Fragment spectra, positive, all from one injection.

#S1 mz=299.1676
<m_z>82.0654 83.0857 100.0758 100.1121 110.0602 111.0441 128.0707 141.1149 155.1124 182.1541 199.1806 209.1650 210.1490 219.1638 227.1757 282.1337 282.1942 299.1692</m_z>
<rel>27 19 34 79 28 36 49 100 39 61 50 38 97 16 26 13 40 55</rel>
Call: Best ion formula, uncertain: C16H27O3S+. This scan alone may not settle the call. Some main peaks are unassigned, so the spectrum may be mixed. Retention 4.5 min.

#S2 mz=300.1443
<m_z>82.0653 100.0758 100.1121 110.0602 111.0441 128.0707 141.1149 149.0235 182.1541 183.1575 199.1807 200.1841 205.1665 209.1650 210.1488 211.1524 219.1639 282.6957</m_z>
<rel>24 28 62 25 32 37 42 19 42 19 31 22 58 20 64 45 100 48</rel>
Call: Ion formula C14H22NO6+; adduct and structure open. This scan alone may not settle the call. Retention 4.5 min.
Peak formulas, by exact mass: 210.1488 = C12H20NO2+ (loss of C2H2O4) | 182.1541 = C11H20NO+ | 149.0235 = C8H5O3+ | 111.0441 = C6H7O2+

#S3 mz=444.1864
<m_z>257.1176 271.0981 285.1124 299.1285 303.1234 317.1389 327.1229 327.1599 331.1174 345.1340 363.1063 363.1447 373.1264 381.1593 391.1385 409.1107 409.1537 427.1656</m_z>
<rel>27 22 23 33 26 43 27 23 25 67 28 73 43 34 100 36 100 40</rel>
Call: Ion C20H30NO10+, likely [M+NH4]+ of C20H26O10; structure open. Retention 4.5 min.
Peak formulas, by exact mass: 391.1385 = C20H23O8+ (loss of 2 H2O + NH3) | 363.1447 = C19H23O7+ (loss of CH7NO3) | 363.1063 = C18H19O8+ (loss of C2H11NO2) | 345.1340 = C19H21O6+ (loss of CH9NO4) | 331.1174 = C18H19O6+ | 327.1229 = C19H19O5+ | 317.1389 = C18H21O5+ | 303.1234 = C17H19O5+ | 299.1285 = C18H19O4+ | 285.1124 = C17H17O4+

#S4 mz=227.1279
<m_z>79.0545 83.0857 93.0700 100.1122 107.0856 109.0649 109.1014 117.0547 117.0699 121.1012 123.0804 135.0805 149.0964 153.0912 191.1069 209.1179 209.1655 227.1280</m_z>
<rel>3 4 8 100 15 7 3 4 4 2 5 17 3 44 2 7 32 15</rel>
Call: Ion C12H19O4+, likely [M+H]+ of C12H18O4; structure open. Retention 4.5 min.

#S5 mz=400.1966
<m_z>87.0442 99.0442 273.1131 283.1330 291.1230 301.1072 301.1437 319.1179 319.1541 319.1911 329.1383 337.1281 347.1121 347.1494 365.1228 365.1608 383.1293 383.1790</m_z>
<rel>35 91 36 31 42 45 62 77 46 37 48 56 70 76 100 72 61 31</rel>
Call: Ion C19H30NO8+, likely [M+NH4]+ of C19H26O8; structure open. Retention 4.6 min.
Peak formulas, by exact mass: 365.1608 = C19H25O7+ (loss of H2O + NH3) | 347.1494 = C19H23O6+ (loss of 2 H2O + NH3) | 337.1281 = C17H21O7+ (loss of C2H9NO) | 329.1383 = C19H21O5+ (loss of H9NO3) | 319.1541 = C18H23O5+ (loss of CH7NO3) | 319.1179 = C17H19O6+ (loss of C2H11NO2) | 301.1437 = C18H21O4+ (loss of CH9NO4) | 301.1072 = C17H17O5+ (loss of C2H13NO3) | 291.1230 = C16H19O5+ | 283.1330 = C18H19O3+ | 273.1131 = C16H17O4+ | 99.0442 = C5H7O2+ | 87.0442 = C4H7O2+

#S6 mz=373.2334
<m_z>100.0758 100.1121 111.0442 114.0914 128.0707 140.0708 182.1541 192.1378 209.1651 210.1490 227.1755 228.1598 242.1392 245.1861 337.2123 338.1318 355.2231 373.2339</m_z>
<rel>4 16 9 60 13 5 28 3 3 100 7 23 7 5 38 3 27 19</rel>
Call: [M+H]+ of C18H32N2O6; a weak lead is O=C(O)CCCCC(=O)NCCCCCCNC(=O)CCCCC(=O)O or something close to it. Likely class: Carboxylic acids and derivatives. Retention 4.6 min.
Peak formulas, by exact mass: 373.2339 = precursor | 355.2231 = C18H31N2O5+ (loss of H2O) | 337.2123 = C18H29N2O4+ (loss of 2 H2O) | 245.1861 = C12H25N2O3+ | 242.1392 = C12H20NO4+ | 228.1598 = C12H22NO3+ | 227.1755 = C12H23N2O2+ | 210.1490 = C12H20NO2+ | 182.1541 = C11H20NO+ | 140.0708 = C7H10NO2+ | 128.0707 = C6H10NO2+ | 114.0914 = C6H12NO+ | 111.0442 = C6H7O2+ | 100.1121 = C6H14N+
Ranked candidates for C18H32N2O6 [M+H]+: O=C(O)CCCCC(=O)NCCCCCCNC(=O)CCCCC(=O)O 25% | other 75%

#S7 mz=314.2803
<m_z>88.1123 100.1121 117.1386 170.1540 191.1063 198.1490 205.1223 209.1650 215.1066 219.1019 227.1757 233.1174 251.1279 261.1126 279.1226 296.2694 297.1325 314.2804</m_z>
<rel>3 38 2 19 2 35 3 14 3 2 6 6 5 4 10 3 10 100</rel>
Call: Ion C17H36N3O2+, likely [M+H]+ of C17H35N3O2; structure open. Retention 4.6 min.
Peak formulas, by exact mass: 314.2804 = precursor | 296.2694 = C17H34N3O+ (loss of H2O) | 227.1757 = C12H23N2O2+ (loss of C5H13N) | 198.1490 = C11H20NO2+ | 170.1540 = C10H20NO+ | 117.1386 = C6H17N2+ | 100.1121 = C6H14N+ | 88.1123 = C5H14N+
Ranked candidates for C17H35N3O2 [M+H]+: CCCCCNC(=O)CCCCC(=O)NCCCCCCN (in silico) 16% | other 84%

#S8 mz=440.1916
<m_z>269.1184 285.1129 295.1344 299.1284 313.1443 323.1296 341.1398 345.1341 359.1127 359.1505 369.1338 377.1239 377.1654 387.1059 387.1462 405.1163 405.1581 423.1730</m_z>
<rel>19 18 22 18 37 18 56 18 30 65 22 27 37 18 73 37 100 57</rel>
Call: Ion C21H30NO9+, likely [M+NH4]+ of C21H26O9; structure open. Retention 4.6 min.

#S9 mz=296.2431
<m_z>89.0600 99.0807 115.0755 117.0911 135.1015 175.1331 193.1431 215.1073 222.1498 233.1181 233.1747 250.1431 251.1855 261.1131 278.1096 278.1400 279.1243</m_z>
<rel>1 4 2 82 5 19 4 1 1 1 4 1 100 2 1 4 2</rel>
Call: Tentatively CCOCC(C)OCC(C)OCC(C)OCC(C)O (C14H30O5, [M+NH4]+). Retention 4.7 min.
Peak formulas, by exact mass: 251.1855 = C12H27O5+ (loss of C2H7N) | 193.1431 = C9H21O4+ | 135.1015 = C6H15O3+ | 117.0911 = C6H13O2+
Ranked candidates for C14H30O5 [M+NH4]+: CCOCC(C)OCC(C)OCC(C)OCC(C)O 62% | 2-[2-[2-(2-ethoxypropoxy)propoxy]propoxy]propan-1-ol, CCOC(C)COC(C)COC(C)COC(C)CO 6% | other 32%

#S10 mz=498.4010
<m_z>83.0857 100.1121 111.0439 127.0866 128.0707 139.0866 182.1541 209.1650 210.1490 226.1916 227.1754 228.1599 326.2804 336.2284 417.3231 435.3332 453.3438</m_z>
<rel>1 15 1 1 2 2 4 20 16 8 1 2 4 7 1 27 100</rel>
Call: Best ion formula, uncertain: C25H56NO8+. This spectrum alone may not be enough to confirm it. Retention 4.7 min.
Peak formulas, by exact mass: 453.3438 = C23H49O8+ (loss of C2H7N) | 435.3332 = C23H47O7+ (loss of C2H9NO) | 210.1490 = C12H20NO2+ | 182.1541 = C11H20NO+
Ranked candidates for C25H52O8 [M+NH4]+: CCCCCCCCCCCOCCOCCOCCOCCOCCOCCOCCO 29% | other 71%

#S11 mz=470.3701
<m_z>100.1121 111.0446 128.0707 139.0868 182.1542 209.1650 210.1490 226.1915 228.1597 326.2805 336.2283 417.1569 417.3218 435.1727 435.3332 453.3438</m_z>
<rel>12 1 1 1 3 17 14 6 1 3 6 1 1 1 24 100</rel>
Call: Tentatively O=C1CCCCC(=O)NCCCCCCNC(=O)CCCCC(=O)NCCCCCCN1 (C24H44N4O4, [M+NH4]+). Likely class: Lactams. Retention 4.7 min.
Peak formulas, by exact mass: 453.3438 = C24H45N4O4+ (loss of NH3) | 435.3332 = C24H43N4O3+ (loss of H2O + NH3) | 226.1915 = C12H24N3O+ | 210.1490 = C12H20NO2+ | 209.1650 = C12H21N2O+ | 100.1121 = C6H14N+
Ranked candidates for C24H44N4O4 [M+NH4]+: O=C1CCCCC(=O)NCCCCCCNC(=O)CCCCC(=O)NCCCCCCN1 68% | other 32%

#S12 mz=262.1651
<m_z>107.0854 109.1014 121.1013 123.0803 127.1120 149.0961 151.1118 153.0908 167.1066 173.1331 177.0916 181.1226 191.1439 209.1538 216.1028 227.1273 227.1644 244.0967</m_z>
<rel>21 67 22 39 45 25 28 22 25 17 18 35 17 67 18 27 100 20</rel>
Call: Best ion formula, uncertain: C12H24NO5+. This scan alone may not settle the call. Retention 4.8 min.
Peak formulas, by exact mass: 227.1273 = C12H19O4+ (loss of H2O + NH3) | 181.1226 = C11H17O2+ (loss of CH7NO3) | 177.0916 = C11H13O2+ (loss of CH11NO3) | 167.1066 = C10H15O2+ (loss of C2H9NO3) | 153.0908 = C9H13O2+ | 151.1118 = C10H15O+ | 149.0961 = C10H13O+ | 127.1120 = C8H15O+ | 123.0803 = C8H11O+ | 121.1013 = C9H13+ | 109.1014 = C8H13+ | 107.0854 = C8H11+

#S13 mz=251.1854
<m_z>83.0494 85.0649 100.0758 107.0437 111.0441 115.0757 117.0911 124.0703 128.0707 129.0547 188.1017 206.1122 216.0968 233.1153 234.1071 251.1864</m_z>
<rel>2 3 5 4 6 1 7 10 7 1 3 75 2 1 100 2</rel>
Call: Best ion formula, uncertain: C12H27O5+. This scan alone may not settle the call. Some main peaks are unassigned, so the spectrum may be mixed. Retention 4.9 min.

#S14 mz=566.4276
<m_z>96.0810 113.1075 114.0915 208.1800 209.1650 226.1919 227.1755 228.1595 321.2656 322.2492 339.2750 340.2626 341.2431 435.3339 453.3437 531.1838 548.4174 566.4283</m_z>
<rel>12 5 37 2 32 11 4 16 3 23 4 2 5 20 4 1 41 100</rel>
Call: Tentatively O=C1CCCCCNC(=O)CCCCCNC(=O)CCCCCNC(=O)CCCCCNC(=O)CCCCCN1 (C30H55N5O5, [M+H]+). Retention 4.9 min.
Peak formulas, by exact mass: 566.4283 = precursor | 548.4174 = C30H54N5O4+ (loss of H2O) | 453.3437 = C24H45N4O4+ | 435.3339 = C24H43N4O3+ | 341.2431 = C18H33N2O4+ | 339.2750 = C18H35N4O2+ | 322.2492 = C18H32N3O2+ | 321.2656 = C18H33N4O+ | 228.1595 = C12H22NO3+ | 227.1755 = C12H23N2O2+ | 226.1919 = C12H24N3O+ | 209.1650 = C12H21N2O+ | 208.1800 = C12H22N3+ | 114.0915 = C6H12NO+ | 113.1075 = C6H13N2+ | 96.0810 = C6H10N+
Ranked candidates for C30H55N5O5 [M+H]+: O=C1CCCCCNC(=O)CCCCCNC(=O)CCCCCNC(=O)CCCCCNC(=O)CCCCCN1 58% | other 42%

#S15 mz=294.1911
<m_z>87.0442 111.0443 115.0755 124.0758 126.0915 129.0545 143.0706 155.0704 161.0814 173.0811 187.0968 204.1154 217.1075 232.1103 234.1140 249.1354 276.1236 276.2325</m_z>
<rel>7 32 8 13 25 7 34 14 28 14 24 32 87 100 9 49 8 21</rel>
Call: Best ion formula, uncertain: C13H28NO6+. This scan alone may not settle the call. Retention 4.9 min.
Peak formulas, by exact mass: 217.1075 = C10H17O5+ (loss of C3H11NO) | 204.1154 = C13H16O2+• | 161.0814 = C7H13O4+ | 155.0704 = C8H11O3+ | 143.0706 = C7H11O3+ | 129.0545 = C6H9O3+ | 115.0755 = C6H11O2+ | 111.0443 = C6H7O2+ | 87.0442 = C4H7O2+

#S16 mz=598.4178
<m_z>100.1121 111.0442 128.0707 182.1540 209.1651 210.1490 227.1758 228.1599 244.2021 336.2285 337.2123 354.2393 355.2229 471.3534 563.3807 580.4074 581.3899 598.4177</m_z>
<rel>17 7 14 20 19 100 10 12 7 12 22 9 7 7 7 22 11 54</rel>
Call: Ion C30H56N5O7+, likely [M+H]+ of C30H55N5O7; structure open. Retention 4.9 min.
Peak formulas, by exact mass: 598.4177 = precursor | 581.3899 = C30H53N4O7+ (loss of NH3) | 580.4074 = C30H54N5O6+ (loss of H2O) | 563.3807 = C30H51N4O6+ (loss of H2O + NH3) | 471.3534 = C24H47N4O5+ | 355.2229 = C18H31N2O5+ | 354.2393 = C18H32N3O4+ | 337.2123 = C18H29N2O4+ | 336.2285 = C18H30N3O3+ | 244.2021 = C12H26N3O2+ | 228.1599 = C12H22NO3+ | 227.1758 = C12H23N2O2+ | 210.1490 = C12H20NO2+ | 209.1651 = C12H21N2O+ | 182.1540 = C11H20NO+ | 128.0707 = C6H10NO2+ | 111.0442 = C6H7O2+ | 100.1121 = C6H14N+

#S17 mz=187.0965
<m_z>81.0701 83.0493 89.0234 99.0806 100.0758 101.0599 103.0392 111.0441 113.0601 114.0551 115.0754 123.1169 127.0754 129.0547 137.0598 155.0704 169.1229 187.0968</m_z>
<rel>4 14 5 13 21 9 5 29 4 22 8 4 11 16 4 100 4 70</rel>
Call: Ion C9H15O4+, likely [M+H]+ of C9H14O4; structure open. Retention 4.9 min.
Peak formulas, by exact mass: 187.0968 = precursor | 155.0704 = C8H11O3+ (loss of CH4O) | 129.0547 = C6H9O3+ (loss of C3H6O) | 127.0754 = C7H11O2+ (loss of C2H4O2) | 115.0754 = C6H11O2+ (loss of C3H4O2) | 111.0441 = C6H7O2+ (loss of C3H8O2) | 103.0392 = C4H7O3+ (loss of C5H8O) | 101.0599 = C5H9O2+ (loss of C4H6O2) | 99.0806 = C6H11O+ (loss of C3H4O3) | 89.0234 = C3H5O3+ (loss of C6H10O) | 83.0493 = C5H7O+

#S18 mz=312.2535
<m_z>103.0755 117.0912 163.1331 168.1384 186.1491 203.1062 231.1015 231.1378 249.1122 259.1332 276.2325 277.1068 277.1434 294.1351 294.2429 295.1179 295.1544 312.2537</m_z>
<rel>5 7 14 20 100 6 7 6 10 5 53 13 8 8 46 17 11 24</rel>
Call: Ion C18H34NO3+, likely [M+H]+ of C18H33NO3; structure open. Retention 4.9 min.
Peak formulas, by exact mass: 312.2537 = precursor | 294.2429 = C18H32NO2+ (loss of H2O) | 276.2325 = C18H30NO+ (loss of 2 H2O) | 186.1491 = C10H20NO2+ | 168.1384 = C10H18NO+ | 163.1331 = C8H19O3+ | 117.0912 = C6H13O2+ | 103.0755 = C5H11O2+

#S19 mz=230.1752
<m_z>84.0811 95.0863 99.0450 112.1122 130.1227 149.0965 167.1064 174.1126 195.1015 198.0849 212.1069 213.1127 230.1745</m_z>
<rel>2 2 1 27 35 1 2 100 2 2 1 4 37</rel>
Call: [M+H]+ of C12H23NO3, probably Icaridin, CCC(C)OC(=O)N1CCCCC1CCO. Likely class: Piperidines. Retention 4.9 min.
Peak formulas, by exact mass: 230.1745 = precursor | 174.1126 = C8H16NO3+ (piece *OC(=O)N1CCCCC1CCO) | 130.1227 = C7H16NO+ (piece *N1CCCCC1CCO) | 112.1122 = C7H14N+
Ranked candidates for C12H23NO3 [M+H]+: Icaridin, CCC(C)OC(=O)N1CCCCC1CCO 81% | other 19%

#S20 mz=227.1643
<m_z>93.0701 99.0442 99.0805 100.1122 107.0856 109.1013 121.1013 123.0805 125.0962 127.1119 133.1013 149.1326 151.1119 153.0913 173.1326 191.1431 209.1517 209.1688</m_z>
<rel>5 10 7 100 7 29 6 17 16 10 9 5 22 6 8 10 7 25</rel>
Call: Ion C13H23O3+, likely [M+H]+ of C13H22O3; structure open. Retention 5.0 min.

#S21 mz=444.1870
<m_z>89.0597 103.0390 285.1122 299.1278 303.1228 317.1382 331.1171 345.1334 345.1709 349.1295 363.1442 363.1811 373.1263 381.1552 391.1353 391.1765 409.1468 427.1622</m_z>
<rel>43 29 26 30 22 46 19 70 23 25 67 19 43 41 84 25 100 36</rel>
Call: Ion C20H30NO10+, likely [M+NH4]+ of C20H26O10; structure open. Retention 5.0 min.
Peak formulas, by exact mass: 381.1552 = C19H25O8+ (loss of CH5NO2) | 363.1442 = C19H23O7+ (loss of CH7NO3) | 349.1295 = C18H21O7+ (loss of C2H9NO3) | 345.1334 = C19H21O6+ (loss of CH9NO4) | 331.1171 = C18H19O6+ | 317.1382 = C18H21O5+ | 303.1228 = C17H19O5+ | 299.1278 = C18H19O4+ | 285.1122 = C17H17O4+ | 103.0390 = C4H7O3+ | 89.0597 = C4H9O2+

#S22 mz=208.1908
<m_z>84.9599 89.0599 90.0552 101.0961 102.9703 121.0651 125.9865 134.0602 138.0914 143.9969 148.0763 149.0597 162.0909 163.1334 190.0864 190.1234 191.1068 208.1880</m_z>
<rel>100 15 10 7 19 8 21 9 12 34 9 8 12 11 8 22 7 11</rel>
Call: Best ion formula, uncertain: C10H26NO3+. This spectrum alone may not be enough to confirm it. Retention 5.0 min.

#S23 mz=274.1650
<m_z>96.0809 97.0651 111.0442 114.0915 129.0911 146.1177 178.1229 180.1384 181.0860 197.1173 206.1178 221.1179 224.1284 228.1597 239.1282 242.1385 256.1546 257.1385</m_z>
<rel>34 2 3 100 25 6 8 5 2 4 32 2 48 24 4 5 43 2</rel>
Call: Tentatively 6-[(6-methoxy-6-oxohexyl)amino]-6-oxohexanoic acid, COC(=O)CCCCCNC(=O)CCCCC(=O)O (C13H23NO5, [M+H]+). Retention 5.0 min.
Peak formulas, by exact mass: 256.1546 = C13H22NO4+ (loss of H2O) | 242.1385 = C12H20NO4+ (loss of CH4O) | 228.1597 = C12H22NO3+ (loss of CH2O2) | 224.1284 = C12H18NO3+ (loss of CH6O2) | 206.1178 = C12H16NO2+ (loss of CH8O3) | 197.1173 = C11H17O3+ (loss of C2H7NO2) | 180.1384 = C11H18NO+ (loss of C2H6O4) | 178.1229 = C11H16NO+ (loss of C2H8O4) | 146.1177 = C7H16NO2+ | 129.0911 = C7H13O2+ | 114.0915 = C6H12NO+ | 96.0809 = C6H10N+
Ranked candidates for C13H23NO5 [M+H]+: 6-[(6-methoxy-6-oxohexyl)amino]-6-oxohexanoic acid, COC(=O)CCCCCNC(=O)CCCCC(=O)O 67% | other 33%

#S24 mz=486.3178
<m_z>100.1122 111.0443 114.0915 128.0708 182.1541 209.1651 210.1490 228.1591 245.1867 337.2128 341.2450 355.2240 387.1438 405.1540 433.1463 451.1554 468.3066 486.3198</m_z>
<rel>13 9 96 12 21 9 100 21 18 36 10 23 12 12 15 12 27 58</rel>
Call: [M+H]+ of C24H43N3O7; a weak lead is O=C(O)CCCCCNC(=O)CCCCCNC(=O)CCCCCNC(=O)CCCCC(=O)O or something close to it. Retention 5.0 min.
Peak formulas, by exact mass: 486.3198 = precursor | 468.3066 = C24H42N3O6+ (loss of H2O) | 355.2240 = C18H31N2O5+ | 341.2450 = C18H33N2O4+ | 337.2128 = C18H29N2O4+ | 245.1867 = C12H25N2O3+ | 228.1591 = C12H22NO3+ | 210.1490 = C12H20NO2+ | 209.1651 = C12H21N2O+ | 182.1541 = C11H20NO+ | 128.0708 = C6H10NO2+ | 114.0915 = C6H12NO+ | 111.0443 = C6H7O2+ | 100.1122 = C6H14N+
Ranked candidates for C24H43N3O7 [M+H]+: O=C(O)CCCCCNC(=O)CCCCCNC(=O)CCCCCNC(=O)CCCCC(=O)O 17% | other 83%

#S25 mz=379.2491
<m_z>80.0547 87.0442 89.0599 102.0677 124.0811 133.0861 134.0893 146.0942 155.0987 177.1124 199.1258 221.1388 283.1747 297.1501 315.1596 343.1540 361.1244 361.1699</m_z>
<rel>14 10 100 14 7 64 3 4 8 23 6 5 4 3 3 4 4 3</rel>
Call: Best ion formula, uncertain: C22H35O5+. Retention 5.0 min.
Peak formulas, by exact mass: 87.0442 = C4H7O2+

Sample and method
Source given for the study: environmental samples
Acquired on: Q Exactive
Material: reef water dissolved organic matter
Setting: coral reef
Project: Moorea2021 Diel PearlJam Recharge
